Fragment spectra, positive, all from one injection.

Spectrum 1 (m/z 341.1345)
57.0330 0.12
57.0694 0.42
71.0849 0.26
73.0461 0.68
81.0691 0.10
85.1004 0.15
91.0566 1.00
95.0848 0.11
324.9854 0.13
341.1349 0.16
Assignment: Low-mass fragments fit 95.0848 C7H11+, 85.1004 C6H13+, 81.0691 C6H9+, 71.0849 C5H11+, 57.0694 C4H9+, 57.0330 C3H5O+. RT = 3.3 min

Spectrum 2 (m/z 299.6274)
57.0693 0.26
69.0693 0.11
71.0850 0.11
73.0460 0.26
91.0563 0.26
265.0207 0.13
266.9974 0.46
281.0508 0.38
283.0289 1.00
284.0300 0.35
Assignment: Low-mass fragments fit 71.0850 C5H11+, 69.0693 C5H9+, 57.0693 C4H9+. RT = 3.4 min

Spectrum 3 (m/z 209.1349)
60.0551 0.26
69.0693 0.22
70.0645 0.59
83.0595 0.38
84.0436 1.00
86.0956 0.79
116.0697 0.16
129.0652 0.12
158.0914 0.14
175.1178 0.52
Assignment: Low-mass fragments fit 86.0956 C5H12N+, 84.0436 C4H6NO+, 83.0595 C4H7N2+, 70.0645 C4H8N+, 69.0693 C5H9+. RT = 3.5 min

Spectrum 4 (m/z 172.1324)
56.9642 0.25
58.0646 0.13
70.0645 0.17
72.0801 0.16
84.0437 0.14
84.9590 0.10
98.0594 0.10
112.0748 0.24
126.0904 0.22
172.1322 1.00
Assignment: C9H18NO2+; most likely C9H17NO2 as [M+H]+. No structure assigned. RT = 3.5 min.
Peaks:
- 58.0646 = C3H8N+
- 70.0645 = C4H8N+
- 72.0801 = C4H10N+
- 84.0437 = C4H6NO+ loss of C5H12O
- 98.0594 = C5H8NO+ loss of C4H10O
- 112.0748 = C6H10NO+ loss of C3H8O
- 126.0904 = C7H12NO+ loss of C2H6O
- 172.1322 = precursor

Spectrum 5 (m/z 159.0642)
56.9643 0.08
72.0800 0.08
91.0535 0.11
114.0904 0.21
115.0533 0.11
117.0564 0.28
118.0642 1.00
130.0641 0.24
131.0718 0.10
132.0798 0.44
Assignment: Composition C7H11O4+; not identified further. This scan alone may not settle the call. Much of the strong signal is not assigned to this ion. RT = 3.6 min

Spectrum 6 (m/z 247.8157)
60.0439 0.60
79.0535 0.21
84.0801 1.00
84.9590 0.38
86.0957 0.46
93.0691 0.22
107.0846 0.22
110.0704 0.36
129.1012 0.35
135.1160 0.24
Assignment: Unassigned. RT = 3.6 min

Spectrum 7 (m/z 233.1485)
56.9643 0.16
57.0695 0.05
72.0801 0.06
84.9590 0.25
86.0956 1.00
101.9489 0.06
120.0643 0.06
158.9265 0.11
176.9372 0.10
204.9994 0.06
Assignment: C10H21N2O4+; most likely C10H20N2O4 as [M+H]+. No structure assigned. Class: Carboxylic acids and derivatives. RT = 3.6 min.
Peaks:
- 57.0695 = C4H9+
- 72.0801 = C4H10N+
- 86.0956 = C5H12N+
- 120.0643 = C4H10NO3+

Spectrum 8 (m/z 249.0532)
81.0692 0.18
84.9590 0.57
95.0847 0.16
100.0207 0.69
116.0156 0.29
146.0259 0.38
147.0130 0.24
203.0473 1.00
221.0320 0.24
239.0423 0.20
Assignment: C8H13N2O5S+; most likely C8H12N2O5S as [M+H]+. No structure assigned. RT = 3.8 min.
Chance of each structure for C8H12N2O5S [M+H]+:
- CC1(C(=O)O)NC(C(=O)NCC(=O)O)CS1 (in silico), p=11%
- O=C(O)CNC(=O)C1CSCC(C(=O)O)N1 (in silico), p=5%
- something else, p=84%
Peaks:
- 81.0692 = C6H9+
- 95.0847 = C7H11+
- 100.0207 = C4H6NS+
- 116.0156 = C4H6NOS+
- 146.0259 = C5H8NO2S+
- 203.0473 = C7H11N2O3S+ loss of CH2O2

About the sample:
Organism or sample type: Homo sapiens
MS platform: Orbitrap Fusion Lumos
Sample: method: C18 HSS T3, positive mode; material: plasma (NIST RM 8231 suite); extract: cold ethanol protein precipitation; group: suite 3 material A
Data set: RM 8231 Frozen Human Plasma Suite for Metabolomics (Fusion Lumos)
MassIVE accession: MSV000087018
